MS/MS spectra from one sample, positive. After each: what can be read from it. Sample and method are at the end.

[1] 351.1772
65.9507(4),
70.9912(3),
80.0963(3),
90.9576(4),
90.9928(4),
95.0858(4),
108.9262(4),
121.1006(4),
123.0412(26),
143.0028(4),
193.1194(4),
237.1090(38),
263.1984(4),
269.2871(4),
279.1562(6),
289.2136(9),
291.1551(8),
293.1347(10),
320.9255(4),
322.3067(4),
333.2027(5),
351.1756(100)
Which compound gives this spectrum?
Ion formula probably C17H28NaO6+. RT = 7.5 min.
Annotated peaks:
  351.1756: precursor
  293.1347: C14H22NaO5+
  291.1551: C15H24NaO4+
  279.1562: C14H24NaO4+
  237.1090: C11H18NaO4+
  193.1194: C10H18NaO2+
  123.0412: C5H8NaO2+
  121.1006: C9H13+
  95.0858: C7H11+

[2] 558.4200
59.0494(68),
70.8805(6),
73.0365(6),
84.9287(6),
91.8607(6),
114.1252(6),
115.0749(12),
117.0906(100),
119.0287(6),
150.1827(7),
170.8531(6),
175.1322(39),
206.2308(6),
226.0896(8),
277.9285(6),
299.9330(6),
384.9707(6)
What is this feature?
Best structure, with high confidence: PPG (9), CC(O)COC(C)COC(C)COC(C)COC(C)COC(C)COC(C)COC(C)COC(C)CO (C27H56O10, [M+NH4]+). Class: Organooxygen compounds. This scan alone may not settle the call. RT = 7.8 min.
Possible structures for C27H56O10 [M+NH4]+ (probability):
  PPG (9), CC(O)COC(C)COC(C)COC(C)COC(C)COC(C)COC(C)COC(C)COC(C)CO 0.91
  not listed 0.09
Annotated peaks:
  175.1322: C9H19O3+
  117.0906: C6H13O2+
  115.0749: C6H11O2+
  59.0494: C3H7O+

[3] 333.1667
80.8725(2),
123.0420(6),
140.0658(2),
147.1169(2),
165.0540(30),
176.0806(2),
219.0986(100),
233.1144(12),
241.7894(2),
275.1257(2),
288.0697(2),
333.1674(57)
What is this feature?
Ion formula probably C17H26NaO5+. RT = 8.2 min.
Annotated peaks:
  333.1674: precursor
  233.1144: C12H18NaO3+
  219.0986: C11H16NaO3+
  165.0540: C9H9O3+
  123.0420: C5H8NaO2+

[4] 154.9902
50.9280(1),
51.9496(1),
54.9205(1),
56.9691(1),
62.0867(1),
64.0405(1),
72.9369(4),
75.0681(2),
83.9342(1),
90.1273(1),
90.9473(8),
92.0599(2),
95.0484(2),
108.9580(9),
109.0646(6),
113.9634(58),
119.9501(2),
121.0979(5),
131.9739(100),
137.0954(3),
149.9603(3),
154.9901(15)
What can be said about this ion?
Likely inorganic or metal-containing ion. RT = 8.2 min

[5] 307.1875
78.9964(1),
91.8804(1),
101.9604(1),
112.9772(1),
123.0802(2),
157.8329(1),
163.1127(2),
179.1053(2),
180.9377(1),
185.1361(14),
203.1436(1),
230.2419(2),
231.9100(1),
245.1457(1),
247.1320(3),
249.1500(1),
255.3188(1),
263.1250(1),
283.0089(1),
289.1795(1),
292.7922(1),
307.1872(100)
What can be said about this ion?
The ion is C16H28NaO4+. This scan alone may not settle the call. RT = 8.1 min

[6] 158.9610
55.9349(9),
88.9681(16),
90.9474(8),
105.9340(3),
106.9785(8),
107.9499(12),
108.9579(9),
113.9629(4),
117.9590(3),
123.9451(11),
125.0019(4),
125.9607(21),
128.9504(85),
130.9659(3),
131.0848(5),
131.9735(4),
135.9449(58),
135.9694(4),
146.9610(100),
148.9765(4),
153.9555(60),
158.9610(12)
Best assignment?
Likely inorganic or metal-containing ion. RT = 7.8 min

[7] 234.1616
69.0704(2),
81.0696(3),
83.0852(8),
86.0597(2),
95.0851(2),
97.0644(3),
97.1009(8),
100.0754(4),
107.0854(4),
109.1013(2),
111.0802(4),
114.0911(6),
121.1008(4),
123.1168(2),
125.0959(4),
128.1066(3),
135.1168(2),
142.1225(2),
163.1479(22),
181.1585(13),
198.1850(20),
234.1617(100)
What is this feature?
Ion formula probably C12H25ClNO+. RT = 8.7 min.
Annotated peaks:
  234.1617: precursor
  198.1850: C12H24NO+
  142.1225: C8H16NO+
  128.1066: C7H14NO+
  125.0959: C8H13O+
  123.1168: C9H15+
  121.1008: C9H13+
  114.0911: C6H12NO+
  111.0802: C7H11O+
  109.1013: C8H13+
  107.0854: C8H11+
  100.0754: C5H10NO+
  97.1009: C7H13+
  97.0644: C6H9O+
  95.0851: C7H11+
  86.0597: C4H8NO+
  83.0852: C6H11+
  81.0696: C6H9+
  69.0704: C5H9+

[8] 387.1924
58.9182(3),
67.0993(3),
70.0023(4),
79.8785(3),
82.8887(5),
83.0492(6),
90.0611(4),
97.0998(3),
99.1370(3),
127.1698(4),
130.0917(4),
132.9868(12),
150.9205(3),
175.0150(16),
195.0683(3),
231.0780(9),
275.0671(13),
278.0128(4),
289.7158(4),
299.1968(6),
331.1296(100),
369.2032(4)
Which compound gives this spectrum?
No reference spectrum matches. Tentative formulas, best first: C19H32O6P+ (47% of fragment height). Neutral losses: C4H8 to 331.1296. Low-mass fragments fit 83.0492 C5H7O+. RT = 8.5 min

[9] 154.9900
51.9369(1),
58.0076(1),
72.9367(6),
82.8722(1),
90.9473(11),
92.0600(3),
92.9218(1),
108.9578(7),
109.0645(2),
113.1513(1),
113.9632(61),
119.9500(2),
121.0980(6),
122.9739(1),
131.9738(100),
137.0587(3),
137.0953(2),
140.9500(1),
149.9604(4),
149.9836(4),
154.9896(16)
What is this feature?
Likely inorganic or metal-containing ion. RT = 8.6 min

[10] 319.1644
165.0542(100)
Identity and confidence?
Ion formula probably C17H23N2O4+. This scan alone may not settle the call. RT = 8.3 min.
Annotated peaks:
  165.0542: C9H9O3+

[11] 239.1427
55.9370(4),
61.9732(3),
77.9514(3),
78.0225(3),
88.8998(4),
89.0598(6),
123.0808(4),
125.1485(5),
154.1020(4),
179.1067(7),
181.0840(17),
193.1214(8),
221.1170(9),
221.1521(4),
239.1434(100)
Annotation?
Ion formula probably C17H19O+. This scan alone may not settle the call. RT = 8.8 min

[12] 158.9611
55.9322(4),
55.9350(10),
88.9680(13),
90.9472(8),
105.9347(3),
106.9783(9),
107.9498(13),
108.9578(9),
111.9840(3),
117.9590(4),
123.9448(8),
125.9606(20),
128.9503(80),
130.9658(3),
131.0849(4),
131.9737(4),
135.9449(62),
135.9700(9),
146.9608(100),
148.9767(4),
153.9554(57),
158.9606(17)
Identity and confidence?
Likely inorganic or metal-containing ion. RT = 8.3 min

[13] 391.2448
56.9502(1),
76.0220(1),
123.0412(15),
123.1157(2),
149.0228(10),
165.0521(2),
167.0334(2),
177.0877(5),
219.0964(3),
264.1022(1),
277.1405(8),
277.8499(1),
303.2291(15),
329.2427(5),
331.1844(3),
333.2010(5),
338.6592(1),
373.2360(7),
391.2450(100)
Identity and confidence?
Likely formula C21H36O5 ([M+Na]+, ion C21H36NaO5+). RT = 8.7 min.
Annotated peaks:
  391.2450: precursor
  303.2291: C18H32NaO2+
  277.1405: C14H22NaO4+
  177.0877: C9H14NaO2+
  167.0334: C8H7O4+
  165.0521: C7H10NaO3+
  149.0228: C8H5O3+
  123.1157: C9H15+
  123.0412: C5H8NaO2+

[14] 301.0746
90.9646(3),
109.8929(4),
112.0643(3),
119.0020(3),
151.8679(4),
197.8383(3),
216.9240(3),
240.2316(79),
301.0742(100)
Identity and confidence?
Ion formula probably C14H13N4O2S+. RT = 7.4 min

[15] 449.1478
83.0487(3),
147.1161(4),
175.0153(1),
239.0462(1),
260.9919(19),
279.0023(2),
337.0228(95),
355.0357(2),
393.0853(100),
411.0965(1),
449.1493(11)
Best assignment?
[M+H]+ of C19H30O8P2; best candidate, uncertain: CC(C)(C)c1ccc(OP2(=O)OCC3(COP(=O)(O)OC3)CO2)c(C(C)(C)C)c1. RT = 7.7 min.
Possible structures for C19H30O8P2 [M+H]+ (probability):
  CC(C)(C)c1ccc(OP2(=O)OCC3(COP(=O)(O)OC3)CO2)c(C(C)(C)C)c1 0.51
  not listed 0.49
Annotated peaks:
  449.1493: precursor
  393.0853: C15H23O8P2+
  337.0228: C11H15O8P2+
  260.9919: C5H11O8P2+

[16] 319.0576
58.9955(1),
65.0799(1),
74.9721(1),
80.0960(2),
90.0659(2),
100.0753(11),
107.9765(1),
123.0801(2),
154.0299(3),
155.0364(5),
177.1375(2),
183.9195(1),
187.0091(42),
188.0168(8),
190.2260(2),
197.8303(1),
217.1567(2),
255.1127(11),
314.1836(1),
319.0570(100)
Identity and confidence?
Likely formula C10H20N2O2S3 ([M+Na]+, ion C10H20N2NaO2S3+). RT = 8.2 min.
Possible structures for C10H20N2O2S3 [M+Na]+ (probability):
  CCN(CC)C(=O)SSSC(=O)N(CC)CC (in silico) 0.20
  not listed 0.80
Annotated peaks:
  319.0570: precursor
  255.1127: C10H20N2NaO2S+
  188.0168: C5H11NNaOS2+
  154.0299: C5H9NNaOS+
  100.0753: C5H10NO+

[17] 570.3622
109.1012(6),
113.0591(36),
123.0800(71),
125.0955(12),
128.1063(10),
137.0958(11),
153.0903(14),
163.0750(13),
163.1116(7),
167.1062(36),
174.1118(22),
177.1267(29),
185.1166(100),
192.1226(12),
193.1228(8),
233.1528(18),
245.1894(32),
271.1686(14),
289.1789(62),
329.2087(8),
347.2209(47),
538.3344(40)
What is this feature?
Likely formula C30H51NO9 ([M+H]+, ion C30H52NO9+). RT = 7.8 min.
Annotated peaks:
  538.3344: C29H48NO8+
  347.2209: C21H31O4+
  289.1789: C18H25O3+
  271.1686: C18H23O2+
  245.1894: C17H25O+
  233.1528: C15H21O2+
  192.1226: C8H18NO4+
  185.1166: C10H17O3+
  177.1267: C12H17O+
  174.1118: C8H16NO3+
  167.1062: C10H15O2+
  163.1116: C11H15O+
  163.0750: C10H11O2+
  153.0903: C9H13O2+
  137.0958: C9H13O+
  128.1063: C7H14NO+
  125.0955: C8H13O+
  123.0800: C8H11O+
  113.0591: C6H9O2+
  109.1012: C8H13+

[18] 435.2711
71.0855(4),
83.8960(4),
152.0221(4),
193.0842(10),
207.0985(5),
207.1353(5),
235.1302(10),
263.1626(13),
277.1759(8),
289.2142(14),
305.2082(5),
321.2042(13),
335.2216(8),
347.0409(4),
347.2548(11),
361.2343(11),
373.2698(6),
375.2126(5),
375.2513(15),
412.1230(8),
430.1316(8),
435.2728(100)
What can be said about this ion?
Ion formula probably C23H40NaO6+. RT = 8.8 min.
Annotated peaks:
  435.2728: precursor
  375.2513: C23H35O4+
  375.2126: C20H32NaO5+
  373.2698: C22H38NaO3+
  361.2343: C20H34NaO4+
  347.2548: C20H36NaO3+
  321.2042: C19H29O4+
  305.2082: C17H30NaO3+
  277.1759: C15H26NaO3+
  263.1626: C16H23O3+
  235.1302: C12H20NaO3+
  207.1353: C11H20NaO2+
  207.0985: C10H16NaO3+
  71.0855: C5H11+

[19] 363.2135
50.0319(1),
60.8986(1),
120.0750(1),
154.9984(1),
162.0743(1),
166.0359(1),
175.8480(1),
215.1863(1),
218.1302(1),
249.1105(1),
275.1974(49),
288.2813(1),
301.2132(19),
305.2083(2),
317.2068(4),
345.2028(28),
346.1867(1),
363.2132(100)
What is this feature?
Likely formula C19H32O5 ([M+Na]+, ion C19H32NaO5+). RT = 8.1 min.
Annotated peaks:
  363.2132: precursor
  345.2028: C19H30NaO4+
  317.2068: C18H30NaO3+
  305.2083: C17H30NaO3+
  301.2132: C18H30NaO2+
  275.1974: C16H28NaO2+

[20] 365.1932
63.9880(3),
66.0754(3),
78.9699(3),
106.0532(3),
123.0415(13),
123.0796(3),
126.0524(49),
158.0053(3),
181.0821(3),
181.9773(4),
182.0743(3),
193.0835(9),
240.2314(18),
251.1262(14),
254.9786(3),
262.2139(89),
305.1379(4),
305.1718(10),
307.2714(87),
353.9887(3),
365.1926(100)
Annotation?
Ion formula probably C18H30NaO6+. This scan alone may not settle the call. RT = 7.5 min

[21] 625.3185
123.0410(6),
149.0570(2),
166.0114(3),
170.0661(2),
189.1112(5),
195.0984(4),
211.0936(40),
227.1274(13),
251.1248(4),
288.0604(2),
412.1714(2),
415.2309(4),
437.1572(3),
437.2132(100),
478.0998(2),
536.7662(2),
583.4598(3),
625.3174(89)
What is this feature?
Ion formula probably C30H50NaO12+. RT = 8.5 min.
Annotated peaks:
  625.3174: precursor
  437.2132: C21H34NaO8+
  415.2309: C21H35O8+
  251.1248: C12H20NaO4+
  227.1274: C12H19O4+
  211.0936: C9H16NaO4+
  189.1112: C9H17O4+
  123.0410: C5H8NaO2+

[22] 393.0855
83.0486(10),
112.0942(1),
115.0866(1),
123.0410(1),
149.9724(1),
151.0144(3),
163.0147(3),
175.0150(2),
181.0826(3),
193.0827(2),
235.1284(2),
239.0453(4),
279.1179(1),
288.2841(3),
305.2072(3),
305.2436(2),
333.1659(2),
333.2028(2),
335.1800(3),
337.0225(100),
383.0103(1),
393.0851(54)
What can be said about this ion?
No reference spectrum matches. No formula scored well. Neutral losses: C4H8 to 337.0225. Low-mass fragments fit 83.0486 C5H7O+. RT = 7.7 min

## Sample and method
Acquired on: LTQ Orbitrap Elite
Material: sea spray aerosol on filter
Run type: standard
Project: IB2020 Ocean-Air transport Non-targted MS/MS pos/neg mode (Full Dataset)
